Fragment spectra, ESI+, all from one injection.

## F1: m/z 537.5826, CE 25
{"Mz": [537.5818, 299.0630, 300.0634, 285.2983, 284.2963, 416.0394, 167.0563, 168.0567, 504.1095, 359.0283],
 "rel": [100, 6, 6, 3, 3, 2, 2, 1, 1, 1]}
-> Low-mass fragments fit 168.0567 C10H6N3+. Formula: undetermined. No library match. It comes off at 14.3 min.

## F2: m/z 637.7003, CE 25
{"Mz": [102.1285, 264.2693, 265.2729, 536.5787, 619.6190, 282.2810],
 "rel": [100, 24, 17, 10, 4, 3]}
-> Low-mass fragments fit 102.1285 C6H16N+. Formula candidates: C42H89N2O+ (score 0.17, explains 37%). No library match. It comes off at 14.3 min.

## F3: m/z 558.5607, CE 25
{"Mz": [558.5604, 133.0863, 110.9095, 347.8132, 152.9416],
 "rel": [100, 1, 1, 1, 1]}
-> Likely inorganic or metal-containing ion. It comes off at 14.4 min.

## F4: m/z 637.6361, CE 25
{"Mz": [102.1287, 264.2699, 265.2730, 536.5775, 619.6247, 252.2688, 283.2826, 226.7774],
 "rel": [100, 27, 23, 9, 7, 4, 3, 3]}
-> Likely the lipid Cer 41:1;O2 (C41H81NO3, [M+H]+). What was isolated is the M+1 isotope of that ion. The spectrum may be mixed. It comes off at 14.4 min.

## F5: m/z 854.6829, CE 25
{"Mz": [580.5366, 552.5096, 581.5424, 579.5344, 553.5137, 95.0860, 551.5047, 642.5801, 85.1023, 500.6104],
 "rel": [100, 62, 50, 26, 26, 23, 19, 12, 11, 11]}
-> Low-mass fragments fit 95.0860 C7H11+, 85.1023 C6H13+. Formula: undetermined. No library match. It comes off at 15.0 min.

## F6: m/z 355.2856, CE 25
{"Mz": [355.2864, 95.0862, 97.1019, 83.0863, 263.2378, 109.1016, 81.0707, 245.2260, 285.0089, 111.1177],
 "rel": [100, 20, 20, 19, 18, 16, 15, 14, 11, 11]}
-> The ion is C21H39O4+. A better scan would help confirm this. It comes off at 15.2 min.
Peaks:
  81.0707 C6H9+
  83.0863 C6H11+
  95.0862 C7H11+
  97.1019 C7H13+
  109.1016 C8H13+
  111.1177 C8H15+
  355.2864 C21H39O4+ (precursor)

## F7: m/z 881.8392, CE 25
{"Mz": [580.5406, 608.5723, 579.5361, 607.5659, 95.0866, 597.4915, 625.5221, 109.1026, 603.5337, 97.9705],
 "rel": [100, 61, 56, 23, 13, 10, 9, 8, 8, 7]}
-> The ion is C55H110NO6+. What was isolated is the M+1 isotope of that ion. It comes off at 15.3 min.

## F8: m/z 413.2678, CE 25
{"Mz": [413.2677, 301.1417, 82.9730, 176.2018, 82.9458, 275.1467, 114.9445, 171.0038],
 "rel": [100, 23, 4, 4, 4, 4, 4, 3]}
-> The ion is C24H38NaO4+. A better scan would help confirm this. It comes off at 15.7 min.

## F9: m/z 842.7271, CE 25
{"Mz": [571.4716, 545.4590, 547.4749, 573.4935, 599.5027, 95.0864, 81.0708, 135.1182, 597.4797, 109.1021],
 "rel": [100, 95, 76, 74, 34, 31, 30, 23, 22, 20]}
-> The ion is C53H96NO6+. Likely class: Glycerolipids. It comes off at 15.7 min.
Peaks:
  81.0708 C6H9+
  95.0864 C7H11+
  109.1021 C8H13+
  135.1182 C10H15+
  545.4590 C35H61O4+
  547.4749 C35H63O4+
  573.4935 C37H65O4+
  597.4797 C38H63NO4+•

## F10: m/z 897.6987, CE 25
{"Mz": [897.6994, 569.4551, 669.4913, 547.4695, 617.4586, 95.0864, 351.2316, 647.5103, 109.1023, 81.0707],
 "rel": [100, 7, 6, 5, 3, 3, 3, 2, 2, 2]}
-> The ion is C57H94NaO6+. Likely class: Glycerolipids. It comes off at 15.8 min.
Peaks:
  81.0707 C6H9+
  95.0864 C7H11+
  109.1023 C8H13+
  351.2316 C22H32NaO2+
  617.4586 C39H62NaO4+
  647.5103 C43H67O4+
  669.4913 C43H66NaO4+
  897.6994 C57H94NaO6+ (precursor)

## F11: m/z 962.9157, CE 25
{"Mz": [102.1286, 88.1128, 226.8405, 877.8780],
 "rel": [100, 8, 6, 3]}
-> Ion formula probably C61H120NO6+. Likely class: Glycerolipids. It comes off at 15.9 min.

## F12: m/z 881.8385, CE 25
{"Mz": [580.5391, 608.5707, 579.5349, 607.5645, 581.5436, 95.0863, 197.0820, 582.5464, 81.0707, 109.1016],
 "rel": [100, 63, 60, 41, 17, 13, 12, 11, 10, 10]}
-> The ion is C55H110NO6+. What was isolated is the M+1 isotope of that ion. It comes off at 15.9 min.

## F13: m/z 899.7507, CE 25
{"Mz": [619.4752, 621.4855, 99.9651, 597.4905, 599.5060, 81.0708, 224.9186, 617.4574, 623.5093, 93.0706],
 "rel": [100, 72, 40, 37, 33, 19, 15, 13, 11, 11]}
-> The ion is C55H104KO6+. Another ion of the same compound would help confirm this. It comes off at 15.9 min.

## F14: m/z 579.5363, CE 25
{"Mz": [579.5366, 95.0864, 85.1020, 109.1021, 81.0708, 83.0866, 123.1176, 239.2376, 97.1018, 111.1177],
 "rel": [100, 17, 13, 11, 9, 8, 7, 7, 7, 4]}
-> Likely formula C37H72O5 ([M+H-H2O]+, ion C37H71O4+). Likely class: Glycerolipids. It comes off at 16.0 min.
Peaks:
  81.0708 C6H9+
  83.0866 C6H11+
  85.1020 C6H13+
  95.0864 C7H11+
  97.1018 C7H13+
  109.1021 C8H13+
  111.1177 C8H15+
  123.1176 C9H15+
  579.5366 C37H71O4+ (precursor)

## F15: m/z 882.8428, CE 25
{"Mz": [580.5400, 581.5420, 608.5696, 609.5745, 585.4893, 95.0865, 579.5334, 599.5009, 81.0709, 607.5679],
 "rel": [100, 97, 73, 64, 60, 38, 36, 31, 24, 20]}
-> Ion formula probably C55H110NO6+. What was isolated is the M+2 isotope of that ion. It comes off at 16.0 min.

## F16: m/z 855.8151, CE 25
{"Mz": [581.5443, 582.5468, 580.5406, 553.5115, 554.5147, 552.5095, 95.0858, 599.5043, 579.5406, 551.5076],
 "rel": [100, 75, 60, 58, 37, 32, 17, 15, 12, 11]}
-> Low-mass fragments fit 95.0858 C7H11+. Formula: undetermined. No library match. It comes off at 16.0 min.

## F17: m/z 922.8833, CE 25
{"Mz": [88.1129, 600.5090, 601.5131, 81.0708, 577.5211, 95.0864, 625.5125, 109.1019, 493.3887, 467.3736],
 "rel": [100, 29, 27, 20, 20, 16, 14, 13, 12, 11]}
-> Ion formula probably C58H116NO6+. Likely class: Glycerolipids. The spectrum may be mixed. It comes off at 16.0 min.
Peaks:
  81.0708 C6H9+
  95.0864 C7H11+
  109.1019 C8H13+

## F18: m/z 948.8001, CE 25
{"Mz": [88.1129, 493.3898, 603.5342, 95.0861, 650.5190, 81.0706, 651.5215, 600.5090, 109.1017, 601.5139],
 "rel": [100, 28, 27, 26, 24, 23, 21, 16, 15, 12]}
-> Low-mass fragments fit 109.1017 C8H13+, 95.0861 C7H11+, 88.1129 C5H14N+, 81.0706 C6H9+. Formula: undetermined. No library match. It comes off at 16.0 min.

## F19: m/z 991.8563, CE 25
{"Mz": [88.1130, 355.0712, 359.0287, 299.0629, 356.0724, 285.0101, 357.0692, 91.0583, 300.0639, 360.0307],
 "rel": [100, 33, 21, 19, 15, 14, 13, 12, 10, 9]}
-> Ion formula probably C64H112NO6+. What was isolated is the M+1 isotope of that ion. It comes off at 16.2 min.

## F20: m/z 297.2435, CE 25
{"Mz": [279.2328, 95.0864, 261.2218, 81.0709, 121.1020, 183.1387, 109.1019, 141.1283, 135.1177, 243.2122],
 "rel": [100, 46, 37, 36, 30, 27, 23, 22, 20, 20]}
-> The ion is C18H33O3+. It comes off at 16.3 min.
Peaks:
  81.0709 C6H9+
  95.0864 C7H11+
  109.1019 C8H13+
  121.1020 C9H13+
  135.1177 C10H15+
  141.1283 C9H17O+
  183.1387 C11H19O2+
  243.2122 C18H27+ (loss of 3 H2O)

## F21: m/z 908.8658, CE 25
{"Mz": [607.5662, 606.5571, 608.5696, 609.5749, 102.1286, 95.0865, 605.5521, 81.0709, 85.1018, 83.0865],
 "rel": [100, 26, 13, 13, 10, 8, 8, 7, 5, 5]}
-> The ion is C57H114NO6+. It comes off at 16.5 min.

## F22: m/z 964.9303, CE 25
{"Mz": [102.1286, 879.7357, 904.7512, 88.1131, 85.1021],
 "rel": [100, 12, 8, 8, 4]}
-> Low-mass fragments fit 102.1286 C6H16N+, 88.1131 C5H14N+. Formula: undetermined. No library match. It comes off at 16.5 min.

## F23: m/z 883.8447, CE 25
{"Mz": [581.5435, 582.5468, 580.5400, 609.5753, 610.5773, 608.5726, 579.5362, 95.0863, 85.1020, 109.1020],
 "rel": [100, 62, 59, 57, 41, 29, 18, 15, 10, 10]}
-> Low-mass fragments fit 109.1020 C8H13+, 95.0863 C7H11+, 85.1020 C6H13+. Formula: undetermined. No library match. It comes off at 16.5 min.

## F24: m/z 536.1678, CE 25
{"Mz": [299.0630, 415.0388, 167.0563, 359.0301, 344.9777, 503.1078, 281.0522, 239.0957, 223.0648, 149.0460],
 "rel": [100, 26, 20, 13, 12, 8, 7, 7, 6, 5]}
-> Likely siloxane background ion. It comes off at 16.7 min.

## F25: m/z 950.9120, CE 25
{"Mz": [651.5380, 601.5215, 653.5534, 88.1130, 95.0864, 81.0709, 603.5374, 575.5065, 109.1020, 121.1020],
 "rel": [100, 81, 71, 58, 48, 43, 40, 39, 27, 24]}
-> Low-mass fragments fit 121.1020 C9H13+, 109.1020 C8H13+, 95.0864 C7H11+, 88.1130 C5H14N+, 81.0709 C6H9+. Formula: undetermined. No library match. The spectrum may be mixed. It comes off at 16.7 min.

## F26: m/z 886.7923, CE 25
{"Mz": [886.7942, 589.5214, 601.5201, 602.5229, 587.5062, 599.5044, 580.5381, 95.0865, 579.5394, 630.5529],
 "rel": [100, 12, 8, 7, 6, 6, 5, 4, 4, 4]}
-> Ion formula probably C56H104NO6+. It comes off at 16.7 min.

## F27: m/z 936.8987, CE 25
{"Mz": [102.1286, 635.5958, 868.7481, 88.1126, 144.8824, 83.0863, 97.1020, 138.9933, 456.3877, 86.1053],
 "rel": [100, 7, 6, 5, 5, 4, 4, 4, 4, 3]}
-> Ion formula probably C59H118NO6+. Likely class: Glycerolipids. It comes off at 17.0 min.
Peaks:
  83.0863 C6H11+

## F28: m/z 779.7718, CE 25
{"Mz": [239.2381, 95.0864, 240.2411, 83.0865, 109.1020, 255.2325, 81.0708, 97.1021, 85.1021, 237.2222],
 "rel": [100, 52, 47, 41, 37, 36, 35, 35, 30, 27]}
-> Likely formula C50H96O4 ([M+NH4]+, ion C50H100NO4+). What was isolated is the M+1 isotope of that ion. It comes off at 17.1 min.

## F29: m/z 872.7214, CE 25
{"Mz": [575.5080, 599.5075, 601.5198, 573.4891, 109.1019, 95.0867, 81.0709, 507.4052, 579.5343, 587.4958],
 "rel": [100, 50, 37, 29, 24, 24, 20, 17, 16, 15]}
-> Low-mass fragments fit 109.1019 C8H13+, 95.0867 C7H11+, 81.0709 C6H9+. Formula: undetermined. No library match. It comes off at 17.2 min.

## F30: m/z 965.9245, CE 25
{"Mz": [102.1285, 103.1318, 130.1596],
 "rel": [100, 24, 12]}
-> Low-mass fragments fit 130.1596 C8H20N+, 102.1285 C6H16N+. Formula: undetermined. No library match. It comes off at 17.4 min.

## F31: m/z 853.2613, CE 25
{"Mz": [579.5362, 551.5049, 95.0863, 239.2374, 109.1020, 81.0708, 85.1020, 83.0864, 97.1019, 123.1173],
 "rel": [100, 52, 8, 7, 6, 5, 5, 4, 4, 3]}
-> Low-mass fragments fit 109.1020 C8H13+, 95.0863 C7H11+. Formula: undetermined. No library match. The spectrum may be mixed. It comes off at 17.4 min.

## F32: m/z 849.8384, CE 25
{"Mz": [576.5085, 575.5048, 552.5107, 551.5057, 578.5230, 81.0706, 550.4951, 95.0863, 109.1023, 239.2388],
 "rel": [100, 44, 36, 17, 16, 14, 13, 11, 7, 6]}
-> Low-mass fragments fit 109.1023 C8H13+, 95.0863 C7H11+, 81.0706 C6H9+. Formula: undetermined. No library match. It comes off at 17.4 min.

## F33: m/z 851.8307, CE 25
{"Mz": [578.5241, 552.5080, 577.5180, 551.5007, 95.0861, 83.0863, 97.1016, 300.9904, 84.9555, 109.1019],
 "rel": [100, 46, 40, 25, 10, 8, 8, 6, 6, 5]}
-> Low-mass fragments fit 109.1019 C8H13+, 97.1016 C7H13+, 95.0861 C7H11+, 83.0863 C6H11+. Formula: undetermined. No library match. It comes off at 17.4 min.

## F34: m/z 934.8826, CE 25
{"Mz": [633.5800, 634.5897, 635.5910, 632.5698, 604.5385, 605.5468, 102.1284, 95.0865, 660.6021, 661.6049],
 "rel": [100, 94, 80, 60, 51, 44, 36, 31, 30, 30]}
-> The ion is C59H116NO6+. It comes off at 17.6 min.

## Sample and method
Organism: Mus musculus
Mass spectrometer: Thermo Q Exactive Plus Orbitrap
Genotype: wild type
Material: liver
Method: positive mode, reversed phase C18
Treatment: normal diet
Time: 16 weeks
Sample: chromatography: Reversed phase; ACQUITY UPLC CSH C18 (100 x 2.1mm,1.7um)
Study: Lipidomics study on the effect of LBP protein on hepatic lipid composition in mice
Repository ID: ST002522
